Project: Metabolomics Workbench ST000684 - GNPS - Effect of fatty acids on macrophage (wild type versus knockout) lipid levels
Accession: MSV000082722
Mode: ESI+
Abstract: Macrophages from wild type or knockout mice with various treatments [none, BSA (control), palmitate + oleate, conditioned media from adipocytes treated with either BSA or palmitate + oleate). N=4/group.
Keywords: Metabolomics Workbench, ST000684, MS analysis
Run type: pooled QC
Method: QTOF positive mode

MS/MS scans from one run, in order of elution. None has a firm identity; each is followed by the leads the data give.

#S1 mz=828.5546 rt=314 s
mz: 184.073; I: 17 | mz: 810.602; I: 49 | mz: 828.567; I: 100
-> Ion formula probably C48H79NO8P+.

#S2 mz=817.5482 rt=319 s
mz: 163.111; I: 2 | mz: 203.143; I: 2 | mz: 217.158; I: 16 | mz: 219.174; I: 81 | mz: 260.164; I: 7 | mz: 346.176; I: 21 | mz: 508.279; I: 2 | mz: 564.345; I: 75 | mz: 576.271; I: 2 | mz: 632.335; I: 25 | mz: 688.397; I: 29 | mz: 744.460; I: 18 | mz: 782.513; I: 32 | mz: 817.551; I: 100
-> Ion C48H73N4O7+, likely [M+NH4]+ of C48H69N3O7; structure open.
Chance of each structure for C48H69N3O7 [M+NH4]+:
- 0.12 CC(C)(C)c1cc(Cn2c(=O)n(Cc3cc(C(C)(C)C)c(O)c(C(C)(C)C)c3)c(=O)n(C(O)c3cc(C(C)(C)C)c(O)c(C(C)(C)C)c3)c2=O)cc(C(C)(C)C)c1O (in silico)
- 0.04 CC(C)(C)c1cc(Cn2c(=O)n(Cc3cc(C(C)(C)C)c(O)c(C(C)(C)C)c3)c(=O)n(Cc3cc(C(C)(C)C)c(O)c(C(C)(C)CO)c3)c2=O)cc(C(C)(C)C)c1O (in silico)
- 0.84 none of these
Peak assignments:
- 217.158 C15H21O+
- 219.174 C15H23O+
- 260.164 C16H22NO2+
- 346.176 C18H24N3O4+
- 564.345 C33H46N3O5+
- 632.335 C36H46N3O7+
- 688.397 C40H54N3O7+
- 744.460 C44H62N3O7+ (C4H11N lost)
- 782.513 C48H68N3O6+ (H2O + NH3 lost)
- 817.551 C48H73N4O7+ precursor

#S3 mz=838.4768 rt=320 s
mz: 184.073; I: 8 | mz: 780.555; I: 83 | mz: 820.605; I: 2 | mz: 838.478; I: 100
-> Ion formula probably C48H69KN3O7+. Another ion of the same compound would help confirm this.

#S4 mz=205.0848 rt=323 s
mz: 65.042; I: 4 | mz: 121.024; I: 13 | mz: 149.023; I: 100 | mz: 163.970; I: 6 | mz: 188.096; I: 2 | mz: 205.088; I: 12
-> [M+H-H2O]+ of C12H14O4; probably Monobutyl phthalate, CCCCOC(=O)c1ccccc1C(=O)O or a near isomer.
Chance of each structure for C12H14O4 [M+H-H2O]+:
- 0.39 Monobutyl phthalate, CCCCOC(=O)c1ccccc1C(=O)O
- 0.61 none of these
Peak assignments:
- 149.023 C8H5O3+ (C4H8 lost)
- 205.088 C12H13O3+ precursor

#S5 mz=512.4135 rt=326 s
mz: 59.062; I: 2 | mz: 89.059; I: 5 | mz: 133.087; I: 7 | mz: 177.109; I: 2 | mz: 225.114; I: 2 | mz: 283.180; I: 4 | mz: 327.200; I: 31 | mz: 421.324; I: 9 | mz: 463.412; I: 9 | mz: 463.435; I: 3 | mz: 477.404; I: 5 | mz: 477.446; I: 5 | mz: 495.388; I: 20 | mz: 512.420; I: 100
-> Fragments with one fitting formula: 133.087 C6H13O3+, 89.059 C4H9O2+. Commonly read as 133.087 (polyethylene glycol unit), 89.059 (polyethylene glycol unit), though other structures fit.

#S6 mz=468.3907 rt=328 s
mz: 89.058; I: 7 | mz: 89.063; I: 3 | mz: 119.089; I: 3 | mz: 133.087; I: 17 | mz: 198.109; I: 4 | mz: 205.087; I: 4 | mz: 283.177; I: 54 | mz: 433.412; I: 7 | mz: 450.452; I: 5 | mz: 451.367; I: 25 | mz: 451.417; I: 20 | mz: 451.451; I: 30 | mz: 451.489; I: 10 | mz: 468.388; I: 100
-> Ion formula probably C24H54NO7+.

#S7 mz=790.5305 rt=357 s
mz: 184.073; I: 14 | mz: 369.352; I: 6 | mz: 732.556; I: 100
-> Ion formula probably C45H75NO8P+. What was isolated is the M+2 isotope of that ion.

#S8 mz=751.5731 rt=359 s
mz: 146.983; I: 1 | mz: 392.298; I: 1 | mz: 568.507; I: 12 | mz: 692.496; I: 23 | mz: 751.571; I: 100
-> Likely the lipid SM 36:2;O2 (C41H81N2O6P, [M+Na]+).
Peak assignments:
- 692.496 C38H72NNaO6P+ (C3H9N lost)
- 751.571 C41H81N2NaO6P+ precursor

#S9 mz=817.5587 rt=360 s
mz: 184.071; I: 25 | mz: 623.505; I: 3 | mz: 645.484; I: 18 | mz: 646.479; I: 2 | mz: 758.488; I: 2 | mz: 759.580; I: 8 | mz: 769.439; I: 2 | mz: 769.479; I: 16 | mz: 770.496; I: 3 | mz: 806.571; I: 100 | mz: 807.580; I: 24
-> Ion formula probably C45H80NNaO8P+. What was isolated is the M+1 isotope of that ion.

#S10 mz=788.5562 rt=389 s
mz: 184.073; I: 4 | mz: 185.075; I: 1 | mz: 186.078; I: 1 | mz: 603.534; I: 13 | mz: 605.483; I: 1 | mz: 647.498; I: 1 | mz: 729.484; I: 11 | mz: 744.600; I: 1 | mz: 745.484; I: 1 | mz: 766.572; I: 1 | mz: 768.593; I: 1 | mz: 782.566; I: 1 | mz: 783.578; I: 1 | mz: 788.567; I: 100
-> Likely the lipid PC O-36:5 (C44H80NO7P, [M+Na]+). Another ion of the same compound would help confirm this.
Peak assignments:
- 729.484 C41H71NaO7P+ (C3H9N lost)

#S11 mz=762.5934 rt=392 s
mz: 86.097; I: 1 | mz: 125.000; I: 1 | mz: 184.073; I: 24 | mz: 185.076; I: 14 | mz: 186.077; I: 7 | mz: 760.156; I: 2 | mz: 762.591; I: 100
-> Ion formula probably C42H83NO8P+. What was isolated is the M+2 isotope of that ion.

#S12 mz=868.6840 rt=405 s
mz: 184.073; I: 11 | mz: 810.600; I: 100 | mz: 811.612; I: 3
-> A weak lead: PC 40:0, C48H96NO8P, [M+Na]+.
Peak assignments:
- 810.600 C44H86NNaO8P+ (C4H10 lost)

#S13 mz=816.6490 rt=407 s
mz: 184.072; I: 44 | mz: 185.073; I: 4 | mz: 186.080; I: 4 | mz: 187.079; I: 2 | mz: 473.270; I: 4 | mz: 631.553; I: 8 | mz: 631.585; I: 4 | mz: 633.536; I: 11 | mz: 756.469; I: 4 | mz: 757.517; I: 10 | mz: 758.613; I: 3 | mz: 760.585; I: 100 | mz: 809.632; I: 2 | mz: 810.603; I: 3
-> Ion C46H91NO8P+, likely [M+H]+ of C46H90NO8P; structure open.
Peak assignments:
- 184.072 C5H15NO4P+
- 760.585 C42H83NO8P+ (C4H8 lost)

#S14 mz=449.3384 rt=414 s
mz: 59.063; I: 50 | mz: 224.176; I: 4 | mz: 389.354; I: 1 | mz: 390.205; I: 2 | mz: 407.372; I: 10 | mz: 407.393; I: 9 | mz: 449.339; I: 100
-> Ion formula probably C26H45N2O4+. Another ion of the same compound would help confirm this.

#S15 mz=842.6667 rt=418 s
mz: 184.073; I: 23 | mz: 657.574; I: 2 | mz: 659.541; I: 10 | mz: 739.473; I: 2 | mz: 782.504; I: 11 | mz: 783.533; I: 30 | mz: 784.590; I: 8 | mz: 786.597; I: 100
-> Ion C48H93NO8P+, likely [M+H]+ of C48H92NO8P; structure open.
Peak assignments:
- 184.073 C5H15NO4P+
- 786.597 C44H85NO8P+ (C4H8 lost)

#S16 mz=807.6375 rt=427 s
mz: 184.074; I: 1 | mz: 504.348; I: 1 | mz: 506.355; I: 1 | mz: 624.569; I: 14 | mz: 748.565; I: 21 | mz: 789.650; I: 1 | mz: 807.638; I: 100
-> A weak lead: SM 40:2;O2, C45H89N2O6P, [M+Na]+. Another ion of the same compound would help confirm this.
Peak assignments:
- 748.565 C42H80NNaO6P+ (C3H9N lost)
- 807.638 C45H89N2NaO6P+ precursor

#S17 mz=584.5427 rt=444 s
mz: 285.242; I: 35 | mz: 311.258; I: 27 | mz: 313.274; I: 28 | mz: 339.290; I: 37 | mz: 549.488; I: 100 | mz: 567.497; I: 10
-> Ranked ion formulas (unconfirmed): C39H70NO2+, score 0.82. Top candidate: [M+H]+ of C39H69NO2.

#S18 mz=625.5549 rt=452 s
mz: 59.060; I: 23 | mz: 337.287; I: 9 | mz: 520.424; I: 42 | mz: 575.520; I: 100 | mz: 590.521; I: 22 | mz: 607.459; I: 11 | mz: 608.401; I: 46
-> Ion formula probably C37H73N2O5+. A better scan would help confirm this.

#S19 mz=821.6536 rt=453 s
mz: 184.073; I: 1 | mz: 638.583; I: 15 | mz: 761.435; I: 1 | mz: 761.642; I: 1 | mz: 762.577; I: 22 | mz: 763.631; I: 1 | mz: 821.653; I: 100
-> Likely the lipid SM 41:2;O2 (C46H91N2O6P, [M+Na]+).
Peak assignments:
- 762.577 C43H82NNaO6P+ (C3H9N lost)
- 821.653 C46H91N2NaO6P+ precursor

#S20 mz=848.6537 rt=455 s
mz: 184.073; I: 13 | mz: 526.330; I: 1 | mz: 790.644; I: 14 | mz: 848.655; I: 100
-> Ion C50H91NO7P+, likely [M+H]+ of C50H90NO7P; structure open.
Peak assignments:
- 184.073 C5H15NO4P+
- 790.644 C48H89NO5P+ (C2H2O2 lost)
- 848.655 C50H91NO7P+ precursor

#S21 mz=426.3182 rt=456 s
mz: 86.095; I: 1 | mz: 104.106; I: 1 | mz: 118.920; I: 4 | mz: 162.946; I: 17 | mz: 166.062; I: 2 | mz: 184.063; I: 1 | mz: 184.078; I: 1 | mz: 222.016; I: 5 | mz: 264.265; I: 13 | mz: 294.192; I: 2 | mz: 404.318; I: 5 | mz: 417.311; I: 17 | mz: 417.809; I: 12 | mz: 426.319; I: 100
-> Losses from the precursor: C6H10O5 to 264.265. Fragments with one fitting formula: 104.106 C5H14NO+, 86.095 C5H12N+.

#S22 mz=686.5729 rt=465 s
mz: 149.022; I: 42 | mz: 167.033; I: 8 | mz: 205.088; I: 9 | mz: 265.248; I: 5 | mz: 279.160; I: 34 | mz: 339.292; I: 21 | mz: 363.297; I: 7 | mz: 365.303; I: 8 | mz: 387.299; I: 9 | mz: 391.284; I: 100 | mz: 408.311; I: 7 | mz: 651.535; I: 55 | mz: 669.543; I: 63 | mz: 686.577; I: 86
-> Losses from the precursor: NH3 to 669.543, H2O + NH3 to 651.535. Ranked ion formulas (unconfirmed): C43H76NO5+, score 0.88. Top candidate: [M+NH4]+ of C43H72O5. Assuming C43H76NO5+: fragment formulas: 669.543 C43H73O5+, 651.535 C43H71O4+, 408.311 C24H42NO4+, 391.284 C24H39O4+, 365.303 C23H41O3+, 279.160 C16H23O4+, 167.033 C8H7O4+, 149.022 C8H5O3+.

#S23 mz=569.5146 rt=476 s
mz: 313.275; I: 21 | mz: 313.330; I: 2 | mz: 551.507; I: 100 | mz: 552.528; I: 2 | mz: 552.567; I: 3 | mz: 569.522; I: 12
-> Ion formula C35H69O5+; adduct and structure open. Another ion of the same compound would help confirm this.

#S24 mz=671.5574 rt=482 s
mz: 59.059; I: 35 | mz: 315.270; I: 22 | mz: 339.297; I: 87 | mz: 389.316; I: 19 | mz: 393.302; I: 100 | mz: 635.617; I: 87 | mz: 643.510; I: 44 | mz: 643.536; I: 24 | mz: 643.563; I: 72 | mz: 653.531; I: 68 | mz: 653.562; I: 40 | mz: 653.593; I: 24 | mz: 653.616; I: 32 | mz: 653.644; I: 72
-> Ion formula probably C41H76NaO5+. Another ion of the same compound would help confirm this.

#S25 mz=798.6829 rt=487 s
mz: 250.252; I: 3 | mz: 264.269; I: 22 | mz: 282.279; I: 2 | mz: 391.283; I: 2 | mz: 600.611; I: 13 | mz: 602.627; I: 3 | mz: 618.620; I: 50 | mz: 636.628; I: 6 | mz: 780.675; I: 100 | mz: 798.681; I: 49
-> Ion formula C47H92NO8+; adduct and structure open.

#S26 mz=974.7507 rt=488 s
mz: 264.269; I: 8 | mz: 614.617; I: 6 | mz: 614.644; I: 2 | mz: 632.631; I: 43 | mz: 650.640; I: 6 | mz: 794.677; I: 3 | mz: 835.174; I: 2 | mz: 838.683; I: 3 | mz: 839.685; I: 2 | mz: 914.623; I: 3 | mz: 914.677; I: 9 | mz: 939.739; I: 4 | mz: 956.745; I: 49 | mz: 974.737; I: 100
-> Ion formula C54H104NO13+; adduct and structure open.

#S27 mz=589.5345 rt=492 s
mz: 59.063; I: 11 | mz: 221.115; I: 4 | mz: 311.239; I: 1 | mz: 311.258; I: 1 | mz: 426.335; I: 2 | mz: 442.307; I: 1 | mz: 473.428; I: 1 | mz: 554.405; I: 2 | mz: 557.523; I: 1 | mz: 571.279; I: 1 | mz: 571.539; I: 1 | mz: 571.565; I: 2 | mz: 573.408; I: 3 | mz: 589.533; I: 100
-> Ion formula probably C37H69N2O3+. Another ion of the same compound would help confirm this.

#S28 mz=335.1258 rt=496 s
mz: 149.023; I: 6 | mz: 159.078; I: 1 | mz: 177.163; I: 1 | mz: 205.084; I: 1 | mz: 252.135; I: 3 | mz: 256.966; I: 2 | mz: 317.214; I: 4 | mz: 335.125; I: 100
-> Ion formula C19H20NaO4+; adduct and structure open. Another ion of the same compound would help confirm this.

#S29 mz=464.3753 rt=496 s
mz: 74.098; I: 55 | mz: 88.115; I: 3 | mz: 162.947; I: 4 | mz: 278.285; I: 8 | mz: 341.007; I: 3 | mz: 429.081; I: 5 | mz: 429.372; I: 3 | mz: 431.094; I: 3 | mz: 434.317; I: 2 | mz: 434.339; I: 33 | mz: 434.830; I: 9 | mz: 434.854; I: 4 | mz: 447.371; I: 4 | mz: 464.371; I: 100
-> Ion formula probably C28H50NO4+. A better scan would help confirm this.
